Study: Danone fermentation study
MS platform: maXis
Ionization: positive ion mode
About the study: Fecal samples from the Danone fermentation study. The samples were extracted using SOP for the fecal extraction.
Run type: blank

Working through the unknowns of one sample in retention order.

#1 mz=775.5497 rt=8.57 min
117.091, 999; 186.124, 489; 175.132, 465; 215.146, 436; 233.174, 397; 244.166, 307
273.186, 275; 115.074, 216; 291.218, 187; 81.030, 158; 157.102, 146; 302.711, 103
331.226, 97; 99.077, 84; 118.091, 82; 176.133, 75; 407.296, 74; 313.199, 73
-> Small ions: 157.102 C12H13+, 117.091 C6H13O2+. Formula: undetermined. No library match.

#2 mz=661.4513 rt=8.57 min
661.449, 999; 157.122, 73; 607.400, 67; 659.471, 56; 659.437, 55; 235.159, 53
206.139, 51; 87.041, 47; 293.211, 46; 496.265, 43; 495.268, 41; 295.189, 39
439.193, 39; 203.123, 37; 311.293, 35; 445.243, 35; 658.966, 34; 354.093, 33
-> Best ion formula, uncertain: C35H65O11+. This spectrum alone may not be enough to confirm it.

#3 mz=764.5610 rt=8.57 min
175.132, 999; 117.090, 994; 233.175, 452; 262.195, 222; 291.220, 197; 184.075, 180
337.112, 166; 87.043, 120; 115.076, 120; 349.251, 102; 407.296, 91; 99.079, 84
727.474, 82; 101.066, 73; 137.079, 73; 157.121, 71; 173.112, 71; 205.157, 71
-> A weak lead: PC O-36:6, C44H78NO7P, [M+H]+. A better scan would help confirm this. (p = 0.69).
Peak formulas, by exact mass: 115.076 = C6H11O2+; 175.132 = C9H19O3+; 184.075 = C12H10NO+; 233.175 = C12H25O4+; 291.220 = C18H29NO2+•

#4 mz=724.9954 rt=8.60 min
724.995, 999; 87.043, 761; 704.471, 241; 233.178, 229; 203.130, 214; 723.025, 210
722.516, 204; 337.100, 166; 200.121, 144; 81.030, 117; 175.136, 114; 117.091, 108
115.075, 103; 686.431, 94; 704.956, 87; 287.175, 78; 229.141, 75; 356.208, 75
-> Small ions: 117.091 C6H13O2+, 115.075 C6H11O2+. Formula: undetermined. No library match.

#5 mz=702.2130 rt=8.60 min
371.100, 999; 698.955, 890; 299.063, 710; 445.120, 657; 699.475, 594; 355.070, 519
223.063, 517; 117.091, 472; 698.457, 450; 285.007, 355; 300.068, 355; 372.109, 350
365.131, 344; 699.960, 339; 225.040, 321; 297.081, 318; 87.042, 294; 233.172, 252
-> Reads as siloxane background ion. A better scan would help confirm this. (p = 0.93)

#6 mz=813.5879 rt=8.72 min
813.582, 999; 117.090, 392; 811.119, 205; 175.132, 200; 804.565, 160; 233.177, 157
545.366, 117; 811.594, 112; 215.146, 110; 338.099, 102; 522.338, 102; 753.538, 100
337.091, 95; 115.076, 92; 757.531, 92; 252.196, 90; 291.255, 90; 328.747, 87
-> Small ions: 115.076 C6H11O2+. Formula: undetermined. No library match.

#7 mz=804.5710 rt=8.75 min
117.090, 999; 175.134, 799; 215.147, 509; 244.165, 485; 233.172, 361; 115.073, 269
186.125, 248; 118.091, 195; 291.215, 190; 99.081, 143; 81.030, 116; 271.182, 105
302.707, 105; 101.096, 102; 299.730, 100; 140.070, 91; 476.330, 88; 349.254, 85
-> Small ions: 99.081 C6H11O+. Formula: undetermined. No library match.

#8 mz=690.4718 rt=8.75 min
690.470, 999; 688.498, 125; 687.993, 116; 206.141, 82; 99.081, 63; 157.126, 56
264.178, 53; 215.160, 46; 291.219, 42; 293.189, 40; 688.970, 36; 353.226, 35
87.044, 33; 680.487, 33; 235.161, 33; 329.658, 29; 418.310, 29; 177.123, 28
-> Small ions: 87.044 C4H7O2+. Formula: undetermined. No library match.

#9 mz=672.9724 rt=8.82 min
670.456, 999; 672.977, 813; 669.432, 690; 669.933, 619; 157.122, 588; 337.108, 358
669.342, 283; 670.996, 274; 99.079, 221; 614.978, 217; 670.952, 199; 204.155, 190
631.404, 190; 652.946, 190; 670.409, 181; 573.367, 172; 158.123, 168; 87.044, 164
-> Small ions: 87.044 C4H7O2+. Formula: undetermined. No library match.

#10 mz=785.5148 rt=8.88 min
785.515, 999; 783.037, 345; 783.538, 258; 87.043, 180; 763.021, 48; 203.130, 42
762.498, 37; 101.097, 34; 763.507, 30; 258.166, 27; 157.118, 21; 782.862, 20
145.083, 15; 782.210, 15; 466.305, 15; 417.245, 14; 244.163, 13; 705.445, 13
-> Small ions: 101.097 C6H13O+, 87.043 C4H7O2+. Formula: undetermined. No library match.

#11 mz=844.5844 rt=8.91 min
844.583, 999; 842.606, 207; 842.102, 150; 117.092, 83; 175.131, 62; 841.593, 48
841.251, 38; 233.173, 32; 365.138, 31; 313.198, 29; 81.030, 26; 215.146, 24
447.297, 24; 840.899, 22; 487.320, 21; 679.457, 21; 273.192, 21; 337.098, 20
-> Small ions: 117.092 C6H13O2+. Formula: undetermined. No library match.

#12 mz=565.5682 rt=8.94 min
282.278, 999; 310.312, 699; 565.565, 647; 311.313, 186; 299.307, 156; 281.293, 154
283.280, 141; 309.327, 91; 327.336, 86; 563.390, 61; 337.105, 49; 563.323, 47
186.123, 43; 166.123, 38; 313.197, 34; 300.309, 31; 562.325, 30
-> [M+H]+ of C36H72N2O2; probably N-[2-(hexadecanoylamino)ethyl]octadecanamide, CCCCCCCCCCCCCCCCCC(=O)NCCNC(=O)CCCCCCCCCCCCCCC or a near isomer. (p = 0.72).
Possible structures for C36H72N2O2 [M+H]+ (probability): N-[2-(hexadecanoylamino)ethyl]octadecanamide, CCCCCCCCCCCCCCCCCC(=O)NCCNC(=O)CCCCCCCCCCCCCCC, p=0.72; not listed, p=0.28
Peak formulas, by exact mass: 281.293 = C18H37N2+; 282.278 = C18H36NO+; 299.307 = C18H39N2O+; 309.327 = C20H41N2+; 310.312 = C20H40NO+; 327.336 = C20H43N2O+; 565.565 = C36H73N2O2+ (precursor)

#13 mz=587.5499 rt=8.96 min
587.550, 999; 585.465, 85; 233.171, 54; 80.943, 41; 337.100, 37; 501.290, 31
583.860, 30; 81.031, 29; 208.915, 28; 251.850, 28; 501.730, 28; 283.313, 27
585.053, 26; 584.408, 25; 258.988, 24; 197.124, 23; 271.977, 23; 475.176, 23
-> Best ion formula, uncertain: C36H72N2NaO2+. Another ion of the same compound would help confirm this.

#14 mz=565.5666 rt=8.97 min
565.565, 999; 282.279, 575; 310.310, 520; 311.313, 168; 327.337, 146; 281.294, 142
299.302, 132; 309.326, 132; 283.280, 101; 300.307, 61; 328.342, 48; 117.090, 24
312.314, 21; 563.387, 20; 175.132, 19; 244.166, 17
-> [M+H]+ of C36H72N2O2; probably N-[2-(hexadecanoylamino)ethyl]octadecanamide, CCCCCCCCCCCCCCCCCC(=O)NCCNC(=O)CCCCCCCCCCCCCCC or a near isomer. Likely class: Fatty Acyls. (p = 0.73).
Possible structures for C36H72N2O2 [M+H]+ (probability): N-[2-(hexadecanoylamino)ethyl]octadecanamide, CCCCCCCCCCCCCCCCCC(=O)NCCNC(=O)CCCCCCCCCCCCCCC, p=0.73; not listed, p=0.27
Peak formulas, by exact mass: 117.090 = C6H13O2+; 281.294 = C18H37N2+; 282.279 = C18H36NO+; 309.326 = C20H41N2+; 310.310 = C20H40NO+; 327.337 = C20H43N2O+; 565.565 = C36H73N2O2+ (precursor)

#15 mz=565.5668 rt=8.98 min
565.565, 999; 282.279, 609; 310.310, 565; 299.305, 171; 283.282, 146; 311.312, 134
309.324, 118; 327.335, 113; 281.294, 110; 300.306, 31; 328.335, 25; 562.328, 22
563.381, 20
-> [M+H]+ of C36H72N2O2; probably N-[2-(hexadecanoylamino)ethyl]octadecanamide, CCCCCCCCCCCCCCCCCC(=O)NCCNC(=O)CCCCCCCCCCCCCCC or a near isomer. Likely class: Fatty Acyls. A better scan would help confirm this. (p = 0.71).
Possible structures for C36H72N2O2 [M+H]+ (probability): N-[2-(hexadecanoylamino)ethyl]octadecanamide, CCCCCCCCCCCCCCCCCC(=O)NCCNC(=O)CCCCCCCCCCCCCCC, p=0.71; not listed, p=0.29
Peak formulas, by exact mass: 281.294 = C18H37N2+; 282.279 = C18H36NO+; 299.305 = C18H39N2O+; 310.310 = C20H40NO+; 327.335 = C20H43N2O+; 565.565 = C36H73N2O2+ (precursor)

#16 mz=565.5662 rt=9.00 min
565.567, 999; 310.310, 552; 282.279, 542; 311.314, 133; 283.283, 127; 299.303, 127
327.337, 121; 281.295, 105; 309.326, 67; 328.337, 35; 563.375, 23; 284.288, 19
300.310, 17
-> [M+H]+ of C36H72N2O2; probably N-[2-(hexadecanoylamino)ethyl]octadecanamide, CCCCCCCCCCCCCCCCCC(=O)NCCNC(=O)CCCCCCCCCCCCCCC or a near isomer. Likely class: Fatty Acyls. (p = 0.73).
Possible structures for C36H72N2O2 [M+H]+ (probability): N-[2-(hexadecanoylamino)ethyl]octadecanamide, CCCCCCCCCCCCCCCCCC(=O)NCCNC(=O)CCCCCCCCCCCCCCC, p=0.73; not listed, p=0.27
Peak formulas, by exact mass: 281.295 = C18H37N2+; 282.279 = C18H36NO+; 309.326 = C20H41N2+; 310.310 = C20H40NO+; 327.337 = C20H43N2O+; 565.567 = C36H73N2O2+ (precursor)

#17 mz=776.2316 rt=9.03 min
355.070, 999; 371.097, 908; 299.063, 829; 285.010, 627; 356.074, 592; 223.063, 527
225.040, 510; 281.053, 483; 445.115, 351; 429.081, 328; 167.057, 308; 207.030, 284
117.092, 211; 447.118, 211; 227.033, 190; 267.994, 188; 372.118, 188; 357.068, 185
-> Small ions: 117.092 C6H13O2+. Formula: undetermined. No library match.

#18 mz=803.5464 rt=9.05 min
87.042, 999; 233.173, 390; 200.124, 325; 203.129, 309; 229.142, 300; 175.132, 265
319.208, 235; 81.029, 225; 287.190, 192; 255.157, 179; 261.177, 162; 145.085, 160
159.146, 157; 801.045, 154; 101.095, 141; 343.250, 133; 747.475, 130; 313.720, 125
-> Best ion formula, uncertain: C48H76NaO8+. A better scan would help confirm this.

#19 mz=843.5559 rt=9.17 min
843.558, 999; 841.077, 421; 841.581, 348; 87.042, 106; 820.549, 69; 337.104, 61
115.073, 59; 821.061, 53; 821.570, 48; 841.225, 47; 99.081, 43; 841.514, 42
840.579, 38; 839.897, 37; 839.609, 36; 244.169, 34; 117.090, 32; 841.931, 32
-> Small ions: 99.081 C6H11O+. Formula: undetermined. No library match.

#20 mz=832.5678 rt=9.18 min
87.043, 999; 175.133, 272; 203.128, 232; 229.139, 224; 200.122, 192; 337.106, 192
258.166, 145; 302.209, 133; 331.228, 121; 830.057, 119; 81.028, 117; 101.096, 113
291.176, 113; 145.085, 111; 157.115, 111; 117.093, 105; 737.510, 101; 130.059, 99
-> Small ions: 101.096 C6H13O+, 87.043 C4H7O2+. Formula: undetermined. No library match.

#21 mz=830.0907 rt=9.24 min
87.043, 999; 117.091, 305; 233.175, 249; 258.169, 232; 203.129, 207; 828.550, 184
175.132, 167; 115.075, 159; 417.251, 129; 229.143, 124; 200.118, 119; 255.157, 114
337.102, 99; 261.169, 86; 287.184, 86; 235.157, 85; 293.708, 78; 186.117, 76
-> Small ions: 117.091 C6H13O2+, 115.075 C6H11O2+, 87.043 C4H7O2+. Formula: undetermined. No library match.

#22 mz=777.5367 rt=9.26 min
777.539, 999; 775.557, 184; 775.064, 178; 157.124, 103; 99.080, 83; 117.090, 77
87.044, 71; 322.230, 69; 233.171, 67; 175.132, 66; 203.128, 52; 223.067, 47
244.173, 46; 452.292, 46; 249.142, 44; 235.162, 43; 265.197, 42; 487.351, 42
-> Small ions: 87.044 C4H7O2+. Formula: undetermined. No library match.

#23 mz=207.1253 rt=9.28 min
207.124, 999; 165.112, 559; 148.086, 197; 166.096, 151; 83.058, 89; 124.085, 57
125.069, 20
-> Best ion formula, uncertain: C10H15N4O+. A better scan would help confirm this. (p = 0.72).
Peak formulas, by exact mass: 165.112 = C8H13N4+ (C2H2O lost); 207.124 = C10H15N4O+ (precursor)

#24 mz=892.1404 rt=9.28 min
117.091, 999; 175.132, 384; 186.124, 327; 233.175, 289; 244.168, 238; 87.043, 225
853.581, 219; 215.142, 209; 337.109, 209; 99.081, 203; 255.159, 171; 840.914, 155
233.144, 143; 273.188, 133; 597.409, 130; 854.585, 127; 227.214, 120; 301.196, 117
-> Small ions: 99.081 C6H11O+, 87.043 C4H7O2+. Formula: undetermined. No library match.

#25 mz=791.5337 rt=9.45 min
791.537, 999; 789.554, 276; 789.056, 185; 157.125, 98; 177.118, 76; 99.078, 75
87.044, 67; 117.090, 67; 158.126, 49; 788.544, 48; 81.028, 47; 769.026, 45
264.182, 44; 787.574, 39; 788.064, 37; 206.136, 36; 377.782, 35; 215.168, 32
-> Small ions: 87.044 C4H7O2+. Formula: undetermined. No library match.
